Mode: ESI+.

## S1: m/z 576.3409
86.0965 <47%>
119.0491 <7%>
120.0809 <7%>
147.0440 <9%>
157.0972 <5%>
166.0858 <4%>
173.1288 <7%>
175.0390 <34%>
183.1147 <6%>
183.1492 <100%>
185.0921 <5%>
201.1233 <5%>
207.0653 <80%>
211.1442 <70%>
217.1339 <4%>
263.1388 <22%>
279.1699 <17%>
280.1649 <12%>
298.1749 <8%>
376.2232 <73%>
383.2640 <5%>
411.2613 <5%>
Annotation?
Best ion formula, uncertain: C29H46N5O7+. This scan alone may not settle the call. Estimated probability 0.51. Eluted at 179 s.
Peak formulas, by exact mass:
86.0965: C5H12N+
119.0491: C8H7O+
120.0809: C8H10N+
147.0440: C9H7O2+
157.0972: C7H13N2O2+
166.0858: C9H12NO2+
173.1288: C8H17N2O2+
175.0390: C10H7O3+
183.1492: C10H19N2O+
185.0921: C8H13N2O3+
201.1233: C9H17N2O3+
207.0653: C11H11O4+
211.1442: C11H19N2O2+
263.1388: C14H19N2O3+
279.1699: C15H23N2O3+
280.1649: C14H22N3O3+
298.1749: C14H24N3O4+
376.2232: C20H30N3O4+
383.2640: C19H35N4O4+
411.2613: C20H35N4O5+

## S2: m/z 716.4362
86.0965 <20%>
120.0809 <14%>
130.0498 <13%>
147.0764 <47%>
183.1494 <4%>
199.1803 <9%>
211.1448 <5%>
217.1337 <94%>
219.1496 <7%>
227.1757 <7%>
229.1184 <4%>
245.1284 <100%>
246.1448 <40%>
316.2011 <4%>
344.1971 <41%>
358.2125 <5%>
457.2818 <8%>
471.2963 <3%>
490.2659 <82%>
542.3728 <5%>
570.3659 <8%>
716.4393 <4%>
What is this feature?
C36H58N7O8+; most likely C36H57N7O8 as [M+H]+. No structure assigned. Class: Polypeptides. Estimated probability 0.88. Eluted at 180 s.
Peak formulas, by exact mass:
86.0965: C5H12N+
120.0809: C8H10N+
130.0498: C5H8NO3+
147.0764: C5H11N2O3+
199.1803: C11H23N2O+
211.1448: C11H19N2O2+
217.1337: C13H17N2O+
219.1496: C13H19N2O+
227.1757: C12H23N2O2+
245.1284: C14H17N2O2+
246.1448: C10H20N3O4+
344.1971: C19H26N3O3+
358.2125: C20H28N3O3+
490.2659: C24H36N5O6+
570.3659: C31H48N5O5+
716.4393: precursor

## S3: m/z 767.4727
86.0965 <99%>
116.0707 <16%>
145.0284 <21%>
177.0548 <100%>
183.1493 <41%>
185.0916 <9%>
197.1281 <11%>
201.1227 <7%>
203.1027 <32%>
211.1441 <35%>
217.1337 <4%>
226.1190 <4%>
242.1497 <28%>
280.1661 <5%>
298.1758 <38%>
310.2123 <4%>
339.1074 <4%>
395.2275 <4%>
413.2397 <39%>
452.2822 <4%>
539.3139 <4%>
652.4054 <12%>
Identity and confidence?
By mass alone: 116.0707 C5H10NO2+, 86.0965 C5H12N+. Often a marker: 86.0965 (leucine or isoleucine immonium); isomers are possible. No formula scored well. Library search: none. Eluted at 180 s.

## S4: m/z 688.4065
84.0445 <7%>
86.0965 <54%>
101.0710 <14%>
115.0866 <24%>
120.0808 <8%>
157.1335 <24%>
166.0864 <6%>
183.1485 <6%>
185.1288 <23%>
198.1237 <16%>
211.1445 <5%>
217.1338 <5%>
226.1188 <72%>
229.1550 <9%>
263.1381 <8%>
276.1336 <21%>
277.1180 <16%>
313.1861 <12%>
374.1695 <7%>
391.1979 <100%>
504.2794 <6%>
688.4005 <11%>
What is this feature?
By mass alone: 120.0808 C8H10N+, 115.0866 C5H11N2O+, 101.0710 C4H9N2O+, 86.0965 C5H12N+, 84.0445 C4H6NO+. Often a marker: 86.0965 (leucine or isoleucine immonium); isomers are possible. No formula scored well. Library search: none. Eluted at 178 s.

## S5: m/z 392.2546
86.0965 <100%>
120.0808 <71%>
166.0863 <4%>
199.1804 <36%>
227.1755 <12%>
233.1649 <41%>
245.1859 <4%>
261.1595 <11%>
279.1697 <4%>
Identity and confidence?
[M+H]+ of C21H33N3O4; a weak lead is Leu-Ile-Phe, CCC(C)C(NC(=O)C(N)CC(C)C)C(=O)NC(Cc1ccccc1)C(=O)O or something close to it. Class: Polypeptides. Estimated probability 0.52. Eluted at 178 s.
Peak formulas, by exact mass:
86.0965: C5H12N+
120.0808: C8H10N+
166.0863: C9H12NO2+
199.1804: C11H23N2O+
227.1755: C12H23N2O2+
233.1649: C14H21N2O+
245.1859: C12H25N2O3+
261.1595: C15H21N2O2+
279.1697: C15H23N2O3+
Chance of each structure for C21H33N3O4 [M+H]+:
Leu-Leu-Phe, CC(C)CC(N)C(=O)NC(CC(C)C)C(=O)NC(Cc1ccccc1)C(=O)O: 14%
Ile-Leu-Phe, CCC(C)C(N)C(=O)NC(CC(C)C)C(=O)NC(Cc1ccccc1)C(=O)O: 5%
Ile-Ile-Phe, CCC(C)C(N)C(=O)NC(C(=O)NC(Cc1ccccc1)C(=O)O)C(C)CC: 4%
Leu-Ile-Phe, CCC(C)C(NC(=O)C(N)CC(C)C)C(=O)NC(Cc1ccccc1)C(=O)O: 3%
not listed: 74%

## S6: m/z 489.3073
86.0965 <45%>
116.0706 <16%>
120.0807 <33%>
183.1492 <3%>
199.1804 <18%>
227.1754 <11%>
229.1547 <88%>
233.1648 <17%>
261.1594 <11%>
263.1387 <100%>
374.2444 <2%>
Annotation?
Best ion formula, uncertain: C26H41N4O5+. Estimated probability 0.86. Eluted at 178 s.
Peak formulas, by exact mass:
86.0965: C5H12N+
116.0706: C5H10NO2+
120.0807: C8H10N+
199.1804: C11H23N2O+
227.1754: C12H23N2O2+
229.1547: C11H21N2O3+
233.1648: C14H21N2O+
261.1594: C15H21N2O2+
263.1387: C14H19N2O3+

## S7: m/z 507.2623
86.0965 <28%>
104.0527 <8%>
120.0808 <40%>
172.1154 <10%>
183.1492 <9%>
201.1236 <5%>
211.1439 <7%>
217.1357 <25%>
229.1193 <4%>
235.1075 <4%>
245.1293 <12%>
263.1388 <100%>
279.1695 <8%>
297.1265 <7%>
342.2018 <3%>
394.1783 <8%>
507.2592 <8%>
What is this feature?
By mass alone: 120.0808 C8H10N+, 86.0965 C5H12N+. Often a marker: 120.0808 (phenylalanine immonium), 86.0965 (leucine or isoleucine immonium); isomers are possible. No formula scored well. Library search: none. Eluted at 177 s.

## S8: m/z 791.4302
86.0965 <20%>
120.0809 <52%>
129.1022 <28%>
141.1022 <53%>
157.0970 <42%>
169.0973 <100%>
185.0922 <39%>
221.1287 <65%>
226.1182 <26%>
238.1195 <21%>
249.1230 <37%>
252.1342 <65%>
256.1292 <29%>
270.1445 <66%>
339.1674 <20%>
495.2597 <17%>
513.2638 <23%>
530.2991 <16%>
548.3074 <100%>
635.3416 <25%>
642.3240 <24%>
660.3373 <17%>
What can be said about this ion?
By mass alone: 169.0973 C8H13N2O2+, 129.1022 C6H13N2O+, 120.0809 C8H10N+, 86.0965 C5H12N+. Often a marker: 120.0809 (phenylalanine immonium), 86.0965 (leucine or isoleucine immonium); isomers are possible. No formula scored well. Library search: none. Eluted at 178 s.

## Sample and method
Sample origin: Zea mays
Instrument: Q-Exactive
Study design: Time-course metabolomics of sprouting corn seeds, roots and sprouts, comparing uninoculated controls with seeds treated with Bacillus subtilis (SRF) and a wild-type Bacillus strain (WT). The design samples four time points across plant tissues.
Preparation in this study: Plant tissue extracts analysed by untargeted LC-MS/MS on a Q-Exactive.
Time: time point T2
Material: seed
Treatment: uninoculated control
Data set: Corn Time Laps II
